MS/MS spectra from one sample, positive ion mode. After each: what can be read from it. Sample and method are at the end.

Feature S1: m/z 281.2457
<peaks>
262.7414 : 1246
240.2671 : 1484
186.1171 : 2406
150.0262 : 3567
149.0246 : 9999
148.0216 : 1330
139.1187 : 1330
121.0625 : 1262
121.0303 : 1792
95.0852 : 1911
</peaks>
Not annotated. tR 10.7 min.

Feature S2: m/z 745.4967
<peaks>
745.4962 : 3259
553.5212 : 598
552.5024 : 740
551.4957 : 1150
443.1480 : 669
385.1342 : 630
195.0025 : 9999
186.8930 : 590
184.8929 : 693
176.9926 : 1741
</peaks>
Best ion formula, uncertain: C38H75NaO10P+. Likely class: Glycerophospholipids. tR 10.7 min.
Annotated peaks: 176.9926 C3H7NaO5P+ | 195.0025 C3H9NaO6P+ | 553.5212 C35H69O4+ | 745.4962 C38H75NaO10P+ (precursor)

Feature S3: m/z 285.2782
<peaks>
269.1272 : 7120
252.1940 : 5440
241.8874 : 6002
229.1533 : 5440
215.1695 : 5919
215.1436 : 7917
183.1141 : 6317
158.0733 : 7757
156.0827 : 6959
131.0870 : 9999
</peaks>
Best ion formula, uncertain: C18H37O2+. Much of the strong signal is not assigned to this ion. tR 10.9 min.

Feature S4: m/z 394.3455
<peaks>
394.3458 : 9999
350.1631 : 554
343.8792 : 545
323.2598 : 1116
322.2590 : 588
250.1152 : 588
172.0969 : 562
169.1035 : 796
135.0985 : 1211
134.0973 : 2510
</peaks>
Best ion formula, uncertain: C28H44N+. The call may need more than this one scan. tR 10.9 min.

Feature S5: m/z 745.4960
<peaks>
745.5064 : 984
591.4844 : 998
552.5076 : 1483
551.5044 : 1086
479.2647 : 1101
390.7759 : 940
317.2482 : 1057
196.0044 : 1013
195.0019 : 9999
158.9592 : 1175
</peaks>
Best ion formula, uncertain: C38H75NaO10P+. tR 11.5 min.
Annotated peaks: 195.0019 C3H9NaO6P+ | 745.5064 C38H75NaO10P+ (precursor)

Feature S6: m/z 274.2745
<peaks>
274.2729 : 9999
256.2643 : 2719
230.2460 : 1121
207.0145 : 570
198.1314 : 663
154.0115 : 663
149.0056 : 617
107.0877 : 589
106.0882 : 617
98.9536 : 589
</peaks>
Best ion formula, uncertain: C16H36NO2+. tR 14.0 min.

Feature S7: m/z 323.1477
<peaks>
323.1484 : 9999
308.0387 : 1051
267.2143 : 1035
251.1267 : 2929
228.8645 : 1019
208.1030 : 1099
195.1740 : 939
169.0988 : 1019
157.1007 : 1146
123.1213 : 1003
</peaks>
No annotation. tR 14.2 min.

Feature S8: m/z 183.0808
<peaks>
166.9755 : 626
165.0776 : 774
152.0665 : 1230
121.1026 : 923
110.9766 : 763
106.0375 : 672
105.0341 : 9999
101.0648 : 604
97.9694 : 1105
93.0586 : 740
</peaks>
C13H11O+; most likely C13H10O as [M+H]+. No structure assigned. tR 14.3 min.
Annotated peaks: 105.0341 C7H5O+ (C6H6 lost)
Candidates for C13H10O [M+H]+, with the chance of each: 0.44 Benzophenone, O=C(c1ccccc1)c1ccccc1 | 0.04 Atractylodin, CC=CC#CC#CC=Cc1ccco1 | 0.04 2-cyclopenta-2,4-dien-1-ylidene-1-phenylethanone, O=C(C=C1C=CC=C1)c1ccccc1 | 0.48 other

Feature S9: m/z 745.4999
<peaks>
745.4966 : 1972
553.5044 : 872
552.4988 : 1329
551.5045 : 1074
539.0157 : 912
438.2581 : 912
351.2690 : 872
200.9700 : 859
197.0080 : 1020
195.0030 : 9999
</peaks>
Best ion formula, uncertain: C38H75NaO10P+. tR 14.4 min.
Annotated peaks: 195.0030 C3H9NaO6P+ | 745.4966 C38H75NaO10P+ (precursor)

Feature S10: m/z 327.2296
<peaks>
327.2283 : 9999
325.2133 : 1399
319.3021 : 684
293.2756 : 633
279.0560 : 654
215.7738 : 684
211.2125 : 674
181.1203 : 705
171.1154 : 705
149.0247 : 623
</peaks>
Ion formula C20H32NaO2+; adduct and structure open. Another ion of the same compound would help confirm this. tR 14.7 min.

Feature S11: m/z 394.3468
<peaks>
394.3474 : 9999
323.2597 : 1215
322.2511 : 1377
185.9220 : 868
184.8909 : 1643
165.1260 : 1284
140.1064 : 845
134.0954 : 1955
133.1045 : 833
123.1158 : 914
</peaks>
Best ion formula, uncertain: C28H44N+. A better scan would help confirm this. tR 14.9 min.

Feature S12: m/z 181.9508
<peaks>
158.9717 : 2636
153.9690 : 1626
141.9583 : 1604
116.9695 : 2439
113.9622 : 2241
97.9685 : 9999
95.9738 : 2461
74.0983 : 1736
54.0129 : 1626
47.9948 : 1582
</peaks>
No annotation. tR 16.6 min.

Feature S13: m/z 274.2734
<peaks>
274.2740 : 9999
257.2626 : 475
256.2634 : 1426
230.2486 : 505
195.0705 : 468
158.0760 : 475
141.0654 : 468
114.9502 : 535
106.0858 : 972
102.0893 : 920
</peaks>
Best ion formula, uncertain: C16H36NO2+. tR 18.0 min.

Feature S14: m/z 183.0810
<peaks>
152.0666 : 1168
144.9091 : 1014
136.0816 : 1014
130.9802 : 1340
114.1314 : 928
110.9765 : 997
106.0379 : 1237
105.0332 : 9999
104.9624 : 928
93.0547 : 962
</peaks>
Tentatively Benzophenone, O=C(c1ccccc1)c1ccccc1 (C13H10O, [M+H]+). A better scan would help confirm this. tR 18.3 min.
Annotated peaks: 105.0332 C7H5O+ (C6H6 lost)
Candidates for C13H10O [M+H]+, with the chance of each: 0.70 Benzophenone, O=C(c1ccccc1)c1ccccc1 | 0.06 1-phenylhepta-3,5-diyn-1-one, CC#CC#CCC(=O)c1ccccc1 | 0.04 2-cyclopenta-2,4-dien-1-ylidene-1-phenylethanone, O=C(C=C1C=CC=C1)c1ccccc1 | 0.03 C=C1C=CC=C1C(=O)c1ccccc1 (in silico) | 0.17 other

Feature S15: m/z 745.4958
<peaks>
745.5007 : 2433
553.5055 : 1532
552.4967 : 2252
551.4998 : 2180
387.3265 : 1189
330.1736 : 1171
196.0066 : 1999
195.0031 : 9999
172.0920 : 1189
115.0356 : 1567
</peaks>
Best ion formula, uncertain: C38H75NaO10P+. A better scan would help confirm this. tR 18.4 min.
Annotated peaks: 115.0356 C3H8NaO3+ | 195.0031 C3H9NaO6P+ | 745.5007 C38H75NaO10P+ (precursor)

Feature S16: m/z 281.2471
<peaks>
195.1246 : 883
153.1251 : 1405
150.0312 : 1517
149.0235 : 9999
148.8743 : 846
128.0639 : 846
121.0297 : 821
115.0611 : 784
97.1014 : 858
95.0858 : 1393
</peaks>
Fragments with one fitting formula: 97.1014 C7H13+. tR 18.7 min.

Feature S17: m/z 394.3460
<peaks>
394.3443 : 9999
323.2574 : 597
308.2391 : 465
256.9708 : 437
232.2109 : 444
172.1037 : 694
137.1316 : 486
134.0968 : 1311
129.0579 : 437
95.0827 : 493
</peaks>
Best ion formula, uncertain: C28H44N+. A better scan would help confirm this. tR 18.9 min.

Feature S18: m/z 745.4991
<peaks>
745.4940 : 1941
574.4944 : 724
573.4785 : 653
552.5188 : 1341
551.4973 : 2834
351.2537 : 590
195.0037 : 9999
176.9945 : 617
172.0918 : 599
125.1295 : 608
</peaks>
C38H75NaO10P+; most likely C38H75O10P as [M+Na]+. No structure assigned. Likely class: Glycerophospholipids. tR 19.1 min.

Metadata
Instrument: maXis
Run type: blank
Dataset: Cave Bacteria Metabolic Profiling
MassIVE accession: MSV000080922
